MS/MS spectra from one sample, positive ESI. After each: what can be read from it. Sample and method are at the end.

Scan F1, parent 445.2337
110.0762   0.9
122.0358   3.3
137.0605   37.6 C8H9O2+
138.0642   1.9
151.0757   0.8
179.0711   6.5 C10H11O3+
180.0768   0.9
249.1575   1.8
250.1444   35.8 C14H20NO3+
251.1486   6.3
267.1712   41.3 C14H23N2O3+
268.1748   9.0
331.2101   0.8
445.2353   100.0 precursor
Interpretation: [M+H]+ of C24H32N2O6; best candidate, uncertain: JBIR-94, COc1cc(CCC(=O)NCCCCNC(=O)CCc2ccc(O)c(OC)c2)ccc1O. Elutes at 186 s.
Candidates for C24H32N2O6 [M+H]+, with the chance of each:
  JBIR-94, COc1cc(CCC(=O)NCCCCNC(=O)CCc2ccc(O)c(OC)c2)ccc1O: 0.66
  not listed: 0.34

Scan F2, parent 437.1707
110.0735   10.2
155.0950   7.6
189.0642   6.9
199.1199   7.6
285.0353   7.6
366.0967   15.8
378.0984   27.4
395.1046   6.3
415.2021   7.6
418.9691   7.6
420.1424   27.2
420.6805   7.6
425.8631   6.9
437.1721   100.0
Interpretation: Best ion formula, uncertain: C24H25N2O6+. A better scan would help confirm this. Elutes at 191 s.

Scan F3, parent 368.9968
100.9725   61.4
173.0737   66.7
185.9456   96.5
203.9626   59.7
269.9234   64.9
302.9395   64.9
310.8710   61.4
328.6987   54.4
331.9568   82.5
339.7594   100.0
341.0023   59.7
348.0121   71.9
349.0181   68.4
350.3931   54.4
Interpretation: Reads as inorganic or metal-containing ion. Elutes at 193 s.

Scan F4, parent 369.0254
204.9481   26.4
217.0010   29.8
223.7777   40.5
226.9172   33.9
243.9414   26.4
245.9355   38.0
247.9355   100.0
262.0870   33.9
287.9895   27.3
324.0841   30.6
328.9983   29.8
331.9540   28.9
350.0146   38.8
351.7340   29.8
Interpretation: Reads as inorganic or metal-containing ion. Elutes at 208 s.

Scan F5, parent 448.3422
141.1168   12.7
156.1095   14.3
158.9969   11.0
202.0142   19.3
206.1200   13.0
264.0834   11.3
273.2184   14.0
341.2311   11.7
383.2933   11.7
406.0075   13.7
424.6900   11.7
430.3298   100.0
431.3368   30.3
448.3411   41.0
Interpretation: Best ion formula, uncertain: C27H46NO4+. Elutes at 212 s.

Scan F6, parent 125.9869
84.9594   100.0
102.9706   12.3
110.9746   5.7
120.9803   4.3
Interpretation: Likely calcium adduct ion: CaC3H4NO2+. Elutes at 216 s.

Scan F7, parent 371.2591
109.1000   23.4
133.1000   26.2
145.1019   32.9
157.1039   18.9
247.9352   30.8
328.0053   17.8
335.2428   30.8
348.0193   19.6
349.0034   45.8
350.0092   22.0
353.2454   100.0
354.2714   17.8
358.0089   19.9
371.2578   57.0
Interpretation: The ion is C24H35O3+. A better scan would help confirm this. Some main peaks are unassigned, so the spectrum may be mixed. Elutes at 217 s.

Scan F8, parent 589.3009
210.1167   2.0
211.1240   3.7
269.1266   1.3
283.1450   1.5
343.1083   1.8
343.1660   100.0 C19H23N2O4+
344.1692   19.4
345.1745   1.8
464.2248   1.5
466.2324   4.9 C26H32N3O5+
467.2408   4.3
468.2440   1.7
587.2791   1.8
589.3017   23.2 precursor
Interpretation: [M+H]+ of C33H40N4O6; best candidate, uncertain: C=CC1=C(C)C(CC2=NC(=Cc3[nH]c(CC4NC(=O)C(C)=C4CC)c(C)c3CCC(=O)O)C(CCC(=O)O)=C2C)NC1=O. Elutes at 220 s.
Candidates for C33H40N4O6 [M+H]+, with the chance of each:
  C=CC1=C(C)C(CC2=NC(=Cc3[nH]c(CC4NC(=O)C(C)=C4CC)c(C)c3CCC(=O)O)C(CCC(=O)O)=C2C)NC1=O: 0.55
  not listed: 0.45

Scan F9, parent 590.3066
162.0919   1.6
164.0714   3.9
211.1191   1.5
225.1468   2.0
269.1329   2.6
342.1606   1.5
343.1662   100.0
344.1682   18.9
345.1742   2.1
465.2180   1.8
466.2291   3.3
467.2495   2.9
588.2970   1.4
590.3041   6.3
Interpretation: [M+H]+ of C33H40N4O6; best candidate, uncertain: C=CC1=C(C)C(CC2=NC(=Cc3[nH]c(CC4NC(=O)C(C)=C4CC)c(C)c3CCC(=O)O)C(CCC(=O)O)=C2C)NC1=O. The selected precursor is its M+1 isotope peak. Elutes at 222 s.

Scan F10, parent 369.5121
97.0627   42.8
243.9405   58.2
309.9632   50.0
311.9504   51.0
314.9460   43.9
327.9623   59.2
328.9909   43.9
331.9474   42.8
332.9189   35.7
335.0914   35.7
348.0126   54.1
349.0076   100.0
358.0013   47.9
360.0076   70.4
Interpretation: Reads as inorganic or metal-containing ion. Elutes at 226 s.

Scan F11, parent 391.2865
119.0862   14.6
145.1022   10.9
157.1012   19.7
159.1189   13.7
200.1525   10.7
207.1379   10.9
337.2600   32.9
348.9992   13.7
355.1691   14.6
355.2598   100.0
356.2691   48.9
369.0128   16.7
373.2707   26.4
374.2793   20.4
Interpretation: The ion is C24H39O4+. A better scan would help confirm this. Elutes at 236 s.

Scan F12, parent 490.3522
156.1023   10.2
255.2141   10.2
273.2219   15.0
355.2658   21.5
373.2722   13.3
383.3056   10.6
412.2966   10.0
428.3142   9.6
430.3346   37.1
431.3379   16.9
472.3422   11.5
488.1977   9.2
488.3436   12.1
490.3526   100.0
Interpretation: Best ion formula, uncertain: C29H48NO5+. Elutes at 242 s.

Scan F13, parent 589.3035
211.1260   9.7
299.1431   10.8 C22H19O+
330.1508   7.7
333.1796   12.7
343.1643   100.0 C19H23N2O4+
344.1707   21.1 C14H24N4O6+•
406.2197   7.8
421.2382   7.8
464.2246   23.4
467.2378   15.5
586.0583   10.1
587.0452   12.0
587.2932   17.9
589.3037   40.9 precursor
Interpretation: C33H41N4O6+; most likely C33H40N4O6 as [M+H]+. No structure assigned. Elutes at 245 s.
Candidates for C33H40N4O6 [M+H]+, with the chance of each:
  C=CC1=C(C)C(CC2=NC(=Cc3[nH]c(CC4NC(=O)C(C)=C4CC)c(C)c3CCC(=O)O)C(CCC(=O)O)=C2C)NC1=O: 0.44
  C=CC1=C(C)C(=O)NC1CC1=NC(=Cc2[nH]c(CC3NC(=O)C(CC)=C3C)c(C)c2CCC(=O)O)C(CCC(=O)O)=C1C: 0.04
  not listed: 0.52

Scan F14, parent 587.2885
297.1330   12.0 C15H21O6+
331.1678   28.0 C21H21N3O+•
343.1624   100.0 C14H23N4O6+
344.1703   18.9 C14H24N4O6+•
346.1909   23.0 C22H24N3O+
390.1755   11.1
405.2115   14.3
463.2028   27.1 C30H27N2O3+
464.2077   13.4
465.2328   24.5
516.4081   12.2
558.0129   20.4
585.2554   19.5
587.2888   77.2 precursor
Interpretation: C33H39N4O6+; most likely C33H38N4O6 as [M+H]+. No structure assigned. Class: Tetrapyrroles and derivatives. A better scan would help confirm this. Elutes at 249 s.
Candidates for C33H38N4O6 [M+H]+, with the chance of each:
  C=CC1=C(C)C(Cc2[nH]c(C=c3[nH]c(=CC4=NC(=O)C(C)C4=CC)c(C)c3CCC(=O)O)c(CCC(=O)O)c2C)NC1=O: 0.38
  not listed: 0.62

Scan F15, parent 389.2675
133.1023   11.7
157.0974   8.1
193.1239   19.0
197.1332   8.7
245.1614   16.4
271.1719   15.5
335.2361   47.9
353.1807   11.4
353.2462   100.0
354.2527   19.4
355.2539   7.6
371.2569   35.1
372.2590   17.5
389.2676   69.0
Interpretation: Best ion formula, uncertain: C24H37O4+. Elutes at 252 s.

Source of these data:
Organism: Homo sapiens
Instrument: impact
Run details: material: feces; clinical group: healthy; time: day 24; extract: ethanol-water (9:1); method: C18 reverse phase, ESI positive, Maxis Impact HD
Data set: Malawi Legume Study
